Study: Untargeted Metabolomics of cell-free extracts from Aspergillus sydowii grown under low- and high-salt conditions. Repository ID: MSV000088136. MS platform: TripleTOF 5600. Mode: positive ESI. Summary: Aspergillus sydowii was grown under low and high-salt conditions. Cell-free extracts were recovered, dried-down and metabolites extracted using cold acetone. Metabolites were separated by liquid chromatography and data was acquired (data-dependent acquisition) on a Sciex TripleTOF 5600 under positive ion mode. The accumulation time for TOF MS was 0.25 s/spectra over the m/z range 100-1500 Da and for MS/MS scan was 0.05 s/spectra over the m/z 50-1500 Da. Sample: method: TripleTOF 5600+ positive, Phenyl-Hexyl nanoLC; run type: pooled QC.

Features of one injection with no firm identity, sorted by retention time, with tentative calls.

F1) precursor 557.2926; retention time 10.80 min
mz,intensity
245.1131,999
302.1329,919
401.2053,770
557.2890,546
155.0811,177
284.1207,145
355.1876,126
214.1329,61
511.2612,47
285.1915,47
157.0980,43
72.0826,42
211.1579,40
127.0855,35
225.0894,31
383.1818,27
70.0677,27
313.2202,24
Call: C24H41N6O9+; most likely C24H40N6O9 as [M+H]+. No structure assigned. Likely class: Polypeptides. This scan alone may not settle the call.
Possible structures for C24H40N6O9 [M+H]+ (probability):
  CC(C)C(NC(=O)CN)C(=O)NC(C(=O)NCC(=O)N1CCCC1C(=O)NC(CCC(=O)O)C(=O)O)C(C)C (in silico), p=12%
  CC(C)C(N)C(=O)NCC(=O)NC(C(=O)NCC(=O)N1CCCC1C(=O)NC(CCC(=O)O)C(=O)O)C(C)C (in silico), p=3%
  not listed, p=85%
Peaks:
  m/z 72.0826 C4H10N+
  m/z 155.0811 C7H11N2O2+
  m/z 157.0980 C7H13N2O2+
  m/z 214.1329 C13H16N3+
  m/z 355.1876 C17H27N2O6+
  m/z 557.2890 C24H41N6O9+ precursor

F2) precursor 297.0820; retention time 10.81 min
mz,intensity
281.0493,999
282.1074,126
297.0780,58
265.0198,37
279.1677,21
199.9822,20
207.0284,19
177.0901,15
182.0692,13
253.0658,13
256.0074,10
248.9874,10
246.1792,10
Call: Likely siloxane background ion.

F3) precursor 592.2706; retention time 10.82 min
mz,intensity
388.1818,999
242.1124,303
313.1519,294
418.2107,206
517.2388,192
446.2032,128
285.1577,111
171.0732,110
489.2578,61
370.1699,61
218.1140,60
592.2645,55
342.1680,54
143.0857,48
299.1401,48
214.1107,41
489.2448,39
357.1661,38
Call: C26H38N7O9+; most likely C26H37N7O9 as [M+H]+. No structure assigned. This scan alone may not settle the call.
Possible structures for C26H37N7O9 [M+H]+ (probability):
  CC(NC(=O)CNC(=O)C1CC(O)CN1C(=O)C(Cc1ccccc1)NC(=O)CN)C(=O)NC(C)C(=O)NCC(=O)O (in silico), p=10%
  not listed, p=90%
Peaks:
  m/z 143.0857 C11H11+
  m/z 299.1401 C17H19N2O3+
  m/z 517.2388 C24H33N6O7+ loss of C2H5NO2

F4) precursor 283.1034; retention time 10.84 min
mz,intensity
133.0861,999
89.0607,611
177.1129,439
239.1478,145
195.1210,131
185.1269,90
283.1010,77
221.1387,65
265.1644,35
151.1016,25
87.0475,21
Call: C14H16N2NaO3+; most likely C14H16N2O3 as [M+Na]+. No structure assigned.

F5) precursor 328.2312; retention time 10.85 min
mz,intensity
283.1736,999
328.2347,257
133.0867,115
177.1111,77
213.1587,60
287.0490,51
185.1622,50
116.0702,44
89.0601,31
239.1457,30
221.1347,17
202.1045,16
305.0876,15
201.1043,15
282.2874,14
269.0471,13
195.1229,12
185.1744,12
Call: Tentatively CCOCCOCCOCCOCCOCCOCCO (C14H30O7, [M+NH4]+). Likely class: Organooxygen compounds.
Possible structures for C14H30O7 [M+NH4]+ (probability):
  CCOCCOCCOCCOCCOCCOCCO, p=58%
  not listed, p=42%
Peaks:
  m/z 133.0867 C6H13O3+ loss of C8H21NO4
  m/z 177.1111 C8H17O4+ loss of C6H17NO3
  m/z 283.1736 C12H27O7+ loss of C2H7N
  m/z 328.2347 C14H34NO7+ precursor

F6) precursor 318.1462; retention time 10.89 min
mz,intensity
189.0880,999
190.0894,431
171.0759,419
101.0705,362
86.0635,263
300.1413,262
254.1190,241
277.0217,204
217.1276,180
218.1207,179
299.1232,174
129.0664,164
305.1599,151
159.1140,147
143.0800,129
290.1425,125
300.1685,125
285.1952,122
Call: Low-mass fragments fit 101.0705 C4H9N2O+.

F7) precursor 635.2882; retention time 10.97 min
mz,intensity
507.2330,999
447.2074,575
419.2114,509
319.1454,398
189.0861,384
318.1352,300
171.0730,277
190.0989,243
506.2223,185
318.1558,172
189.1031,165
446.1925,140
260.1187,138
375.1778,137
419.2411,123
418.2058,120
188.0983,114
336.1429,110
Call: Unassigned.

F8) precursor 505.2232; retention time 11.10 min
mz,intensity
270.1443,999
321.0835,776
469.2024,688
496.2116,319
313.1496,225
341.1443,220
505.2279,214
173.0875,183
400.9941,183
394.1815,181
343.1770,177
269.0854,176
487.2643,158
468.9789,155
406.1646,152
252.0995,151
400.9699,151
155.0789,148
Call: Precursor loses 2 H2O to 469.2024.

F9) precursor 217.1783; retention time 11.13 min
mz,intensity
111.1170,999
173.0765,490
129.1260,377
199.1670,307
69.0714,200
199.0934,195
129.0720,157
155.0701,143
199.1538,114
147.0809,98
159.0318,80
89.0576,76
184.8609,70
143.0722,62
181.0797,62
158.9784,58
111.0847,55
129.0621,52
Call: Ion formula probably C12H25O3+. This ion alone may not settle the call.

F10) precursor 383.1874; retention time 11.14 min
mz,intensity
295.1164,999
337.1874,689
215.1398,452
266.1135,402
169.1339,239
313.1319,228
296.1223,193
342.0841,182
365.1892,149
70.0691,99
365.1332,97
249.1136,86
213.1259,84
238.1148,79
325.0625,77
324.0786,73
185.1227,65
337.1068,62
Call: C17H27N4O6+; most likely C17H26N4O6 as [M+H]+. No structure assigned. This scan alone may not settle the call.
Possible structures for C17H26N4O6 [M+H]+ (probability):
  CC(C)C(NC(=O)C1CCCN1C(=O)CNC(=O)C1CCC(=O)N1)C(=O)O (in silico), p=12%
  not listed, p=88%
Peaks:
  m/z 169.1339 C9H17N2O+
  m/z 215.1398 C10H19N2O3+ loss of C7H8N2O3
  m/z 266.1135 C12H16N3O4+ loss of C5H11NO2
  m/z 295.1164 C15H19O6+ loss of C2H8N4
  m/z 313.1319 C16H17N4O3+ loss of CH10O3
  m/z 337.1874 C16H25N4O4+ loss of CH2O2

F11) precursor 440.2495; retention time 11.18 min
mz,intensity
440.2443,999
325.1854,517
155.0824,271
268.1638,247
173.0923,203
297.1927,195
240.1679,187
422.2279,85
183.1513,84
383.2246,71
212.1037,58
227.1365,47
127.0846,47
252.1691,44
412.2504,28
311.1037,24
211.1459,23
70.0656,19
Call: Not annotated.

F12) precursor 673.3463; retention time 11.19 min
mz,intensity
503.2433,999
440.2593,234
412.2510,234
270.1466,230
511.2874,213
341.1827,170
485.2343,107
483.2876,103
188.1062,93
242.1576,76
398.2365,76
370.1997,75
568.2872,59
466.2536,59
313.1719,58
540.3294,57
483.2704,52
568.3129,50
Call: C28H49N8O11+; most likely C28H48N8O11 as [M+H]+. No structure assigned. This scan alone may not settle the call.
Peaks:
  m/z 568.3129 C25H42N7O8+ loss of C3H7NO3

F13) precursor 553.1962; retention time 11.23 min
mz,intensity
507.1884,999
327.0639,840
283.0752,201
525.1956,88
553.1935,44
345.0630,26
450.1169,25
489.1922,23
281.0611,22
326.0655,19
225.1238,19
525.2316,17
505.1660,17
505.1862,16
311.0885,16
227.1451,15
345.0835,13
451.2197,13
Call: Ranked ion formulas (unconfirmed): C32H29N2O7+ (97% of fragment height).

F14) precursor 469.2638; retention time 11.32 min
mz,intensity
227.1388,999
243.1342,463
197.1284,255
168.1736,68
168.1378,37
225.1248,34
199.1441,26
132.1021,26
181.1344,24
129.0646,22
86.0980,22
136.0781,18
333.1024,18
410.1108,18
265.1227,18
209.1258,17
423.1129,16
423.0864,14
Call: Low-mass fragments fit 168.1736 C11H22N+. Ranked ion formulas (unconfirmed): C22H37N4O7+ (81% of fragment height).

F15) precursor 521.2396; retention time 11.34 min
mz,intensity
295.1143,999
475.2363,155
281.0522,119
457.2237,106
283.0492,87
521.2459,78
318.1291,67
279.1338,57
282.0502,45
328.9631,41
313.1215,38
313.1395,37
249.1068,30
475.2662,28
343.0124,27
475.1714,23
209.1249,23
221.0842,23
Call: Precursor loses CH2O2 to 475.2363, CH2O2 + H2O to 457.2237.

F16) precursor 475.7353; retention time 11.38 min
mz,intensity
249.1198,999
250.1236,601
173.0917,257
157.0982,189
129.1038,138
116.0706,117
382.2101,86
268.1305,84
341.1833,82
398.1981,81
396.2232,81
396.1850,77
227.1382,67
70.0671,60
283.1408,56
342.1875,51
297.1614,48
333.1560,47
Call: Low-mass fragments fit 129.1038 C6H13N2O+, 116.0706 C5H10NO2+.

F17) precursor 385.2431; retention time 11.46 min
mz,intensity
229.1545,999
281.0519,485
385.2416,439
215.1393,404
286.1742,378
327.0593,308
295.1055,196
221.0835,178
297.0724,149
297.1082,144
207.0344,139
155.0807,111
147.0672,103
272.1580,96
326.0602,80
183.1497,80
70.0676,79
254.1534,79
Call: Ion formula probably C18H33N4O5+.
Peaks:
  m/z 155.0807 C7H11N2O2+
  m/z 183.1497 C10H19N2O+
  m/z 215.1393 C10H19N2O3+ loss of C8H14N2O2
  m/z 229.1545 C11H21N2O3+ loss of C7H12N2O2
  m/z 254.1534 C17H20NO+ loss of CH13N3O4
  m/z 286.1742 C13H24N3O4+ loss of C5H9NO
  m/z 385.2416 C18H33N4O5+ precursor

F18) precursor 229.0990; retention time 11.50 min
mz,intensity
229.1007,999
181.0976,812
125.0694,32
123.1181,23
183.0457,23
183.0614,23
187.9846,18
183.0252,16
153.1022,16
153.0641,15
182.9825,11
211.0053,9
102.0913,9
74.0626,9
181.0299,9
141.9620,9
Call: Tentatively cyclo(methionylpropyl), CSCCC1NC(=O)C2CCCN2C1=O or a related isomer (C10H16N2O2S, [M+H]+). This scan alone may not settle the call.
Possible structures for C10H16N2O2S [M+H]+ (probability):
  cyclo(methionylpropyl), CSCCC1NC(=O)C2CCCN2C1=O, p=55%
  not listed, p=45%
Peaks:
  m/z 181.0976 C9H13N2O2+ loss of CH4S
  m/z 229.1007 C10H17N2O2S+ precursor

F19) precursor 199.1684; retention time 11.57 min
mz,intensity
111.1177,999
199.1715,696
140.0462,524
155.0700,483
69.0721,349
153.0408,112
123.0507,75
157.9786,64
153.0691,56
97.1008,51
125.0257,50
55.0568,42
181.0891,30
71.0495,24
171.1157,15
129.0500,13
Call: The ion is C12H23O2+.

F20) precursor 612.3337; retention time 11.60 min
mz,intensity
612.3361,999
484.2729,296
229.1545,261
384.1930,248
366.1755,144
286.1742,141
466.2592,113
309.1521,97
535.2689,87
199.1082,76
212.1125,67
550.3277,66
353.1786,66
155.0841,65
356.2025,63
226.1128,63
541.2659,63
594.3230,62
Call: Precursor loses H2O to 594.3230.

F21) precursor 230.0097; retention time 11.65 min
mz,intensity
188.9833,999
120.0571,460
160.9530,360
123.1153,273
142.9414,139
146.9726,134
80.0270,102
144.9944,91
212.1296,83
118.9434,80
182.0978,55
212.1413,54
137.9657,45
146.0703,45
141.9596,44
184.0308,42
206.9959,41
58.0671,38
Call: Likely inorganic or metal-containing ion.

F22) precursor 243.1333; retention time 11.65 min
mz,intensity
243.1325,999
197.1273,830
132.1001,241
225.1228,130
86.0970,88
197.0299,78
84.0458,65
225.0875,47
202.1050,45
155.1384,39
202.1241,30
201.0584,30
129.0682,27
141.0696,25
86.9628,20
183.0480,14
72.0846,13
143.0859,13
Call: Tentatively Pyroglutamylleucine, CC(C)CC(NC(=O)C1CCC(=O)N1)C(=O)O or a related isomer (C11H18N2O4, [M+H]+). Likely class: Carboxylic acids and derivatives. This scan alone may not settle the call.
Possible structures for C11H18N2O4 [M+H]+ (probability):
  Pyroglutamylleucine, CC(C)CC(NC(=O)C1CCC(=O)N1)C(=O)O, p=39%
  PyroglutamylIsoleucine, CCC(C)C(NC(=O)C1CCC(=O)N1)C(=O)O, p=8%
  not listed, p=53%
Peaks:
  m/z 84.0458 C4H6NO+ loss of C7H13NO3
  m/z 86.0970 C5H12N+ loss of C6H7NO4
  m/z 197.1273 C10H17N2O2+ loss of CH2O2
  m/z 225.1228 C11H17N2O3+ loss of H2O
  m/z 243.1325 C11H19N2O4+ precursor

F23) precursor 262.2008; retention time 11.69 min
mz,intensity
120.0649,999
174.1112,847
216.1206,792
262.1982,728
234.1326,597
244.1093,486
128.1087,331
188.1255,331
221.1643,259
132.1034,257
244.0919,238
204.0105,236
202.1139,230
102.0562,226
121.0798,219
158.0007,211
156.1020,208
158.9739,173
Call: Low-mass fragments fit 128.1087 C7H14NO+, 120.0649 C4H10NO3+, 102.0562 C4H8NO2+.

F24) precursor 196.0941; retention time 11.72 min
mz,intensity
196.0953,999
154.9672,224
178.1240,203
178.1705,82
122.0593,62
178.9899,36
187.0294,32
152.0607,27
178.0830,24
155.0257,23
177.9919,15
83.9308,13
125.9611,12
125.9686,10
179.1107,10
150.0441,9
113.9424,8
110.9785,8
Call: The ion is C8H15NNaO3+. This ion alone may not settle the call.

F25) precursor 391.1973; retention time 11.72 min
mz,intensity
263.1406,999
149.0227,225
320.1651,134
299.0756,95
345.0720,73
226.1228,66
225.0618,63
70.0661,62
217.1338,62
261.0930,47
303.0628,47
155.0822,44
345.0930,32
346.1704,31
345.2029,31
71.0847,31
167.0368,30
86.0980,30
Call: C19H27N4O5+; most likely C19H26N4O5 as [M+H]+. No structure assigned. This scan alone may not settle the call.
Possible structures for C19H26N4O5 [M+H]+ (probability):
  CC(N)C(=O)NCC(=O)N1CCCC1C(=O)NC(Cc1ccccc1)C(=O)O (in silico), p=20%
  not listed, p=80%
Peaks:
  m/z 70.0661 C4H8N+
  m/z 149.0227 C8H5O3+
  m/z 155.0822 C7H11N2O2+
  m/z 217.1338 C13H17N2O+ loss of C6H10N2O4
  m/z 225.0618 C8H9N4O4+ loss of C11H18O
  m/z 226.1228 C15H16NO+ loss of C4H11N3O4
  m/z 263.1406 C14H19N2O3+ loss of C5H8N2O2
